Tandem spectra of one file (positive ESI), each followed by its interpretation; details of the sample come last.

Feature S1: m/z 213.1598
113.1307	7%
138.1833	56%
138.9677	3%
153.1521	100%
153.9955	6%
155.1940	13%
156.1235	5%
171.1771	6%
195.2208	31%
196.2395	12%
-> Ion formula C11H21N2O2+; adduct and structure open. A better scan would help confirm this. Some main peaks are unassigned, so the spectrum may be mixed. Retention time: 17.8 min.

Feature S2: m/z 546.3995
103.0391	23% <C4H7O3+>
121.0648	44% <C8H9O+>
133.0860	100%
147.0804	15% <C10H11O+>
165.0910	49% <C10H13O2+>
177.1121	24%
209.1171	24% <C12H17O3+>
247.2056	37% <C17H27O+>
291.2319	71% <C19H31O2+>
403.2323	16% <C20H35O8+>
-> [M+NH4]+ of C29H52O8; a weak lead is CCCCCCCCCc1ccc(OCCOCCOCCOCCOCCOCCOCCO)cc1 or something close to it. Estimated probability 0.51. Retention time: 17.8 min.
Chance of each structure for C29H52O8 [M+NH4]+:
CCCCCCCCCc1ccc(OCCOCCOCCOCCOCCOCCOCCO)cc1: 0.21
CCCCCCC(C)(C)c1ccc(OCCOCCOCCOCCOCCOCCOCCO)cc1: 0.17
other: 0.62

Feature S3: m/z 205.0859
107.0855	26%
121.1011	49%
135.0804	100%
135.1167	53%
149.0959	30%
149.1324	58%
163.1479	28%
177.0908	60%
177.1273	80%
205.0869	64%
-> Ion formula C12H13O3+; adduct and structure open. Retention time: 17.8 min.

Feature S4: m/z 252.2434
121.1135	1%
140.1191	100% <C7H14N3+>
151.1888	2%
156.1053	1%
176.2272	1%
196.0338	4%
223.2128	1%
233.2236	3%
234.2587	15%
235.2774	14%
-> C15H30N3+; most likely C15H29N3 as [M+H]+. No structure assigned. A better scan would help confirm this. Estimated probability 0.91. Retention time: 17.8 min.

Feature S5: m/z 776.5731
97.1014	4% <C7H13+>
99.1166	3%
111.1171	4%
117.0911	17% <C6H13O2+>
131.0703	7% <C6H11O3+>
133.0860	100% <C6H13O3+>
175.0961	3%
177.1120	27% <C8H17O4+>
221.1387	3%
257.2470	3%
-> [M+NH4]+ of C38H78O14; a weak lead is CCCCCCCCCCCCOCCOCCOCCOCCOCCOCCOCCOCCOCCOCCOCCOCCOCCO or something close to it. Class: Organooxygen compounds. Estimated probability 0.57. Retention time: 17.9 min.
Chance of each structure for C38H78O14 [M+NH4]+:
CCCCCCCCCCCCOCCOCCOCCOCCOCCOCCOCCOCCOCCOCCOCCOCCOCCO: 0.57
other: 0.43

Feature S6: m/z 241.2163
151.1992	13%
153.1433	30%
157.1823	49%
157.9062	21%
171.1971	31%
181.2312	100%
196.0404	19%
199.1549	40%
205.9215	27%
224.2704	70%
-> Ion formula C15H29O2+; adduct and structure open. A better scan would help confirm this. Some main peaks are unassigned, so the spectrum may be mixed. Retention time: 17.9 min.

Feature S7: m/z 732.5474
97.1012	4% <C7H13+>
111.1165	2%
117.0909	14% <C6H13O2+>
124.9997	5% <C2H6O4P+>
131.0702	4% <C6H11O3+>
133.0859	78%
135.0806	2%
177.1119	14%
184.0732	100% <C5H15NO4P+>
255.2321	2%
-> Tentatively the lipid PC 32:1 (C40H78NO8P, [M+H]+). Estimated probability 0.51. Retention time: 17.9 min.

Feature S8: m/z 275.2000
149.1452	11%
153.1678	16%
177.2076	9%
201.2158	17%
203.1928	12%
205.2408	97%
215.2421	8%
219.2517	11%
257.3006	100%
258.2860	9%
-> Ion formula C18H27O2+; adduct and structure open. A better scan would help confirm this. Some main peaks are unassigned, so the spectrum may be mixed. Retention time: 18.0 min.

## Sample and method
Organism or sample type: Homo sapiens
Mass spectrometer: LTQ Orbitrap Velos
Study design: Lipidomics of primary human airway epithelial cells infected with icMERS-CoV or mock-infected, sampled over a 0-48 h time course. The study asks how the host lipid profile changes during coronavirus infection.
Time: 12 h
Method: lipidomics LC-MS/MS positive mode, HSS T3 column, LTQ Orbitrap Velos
Material: primary human airway epithelial cells
Treatment: mock infection
Data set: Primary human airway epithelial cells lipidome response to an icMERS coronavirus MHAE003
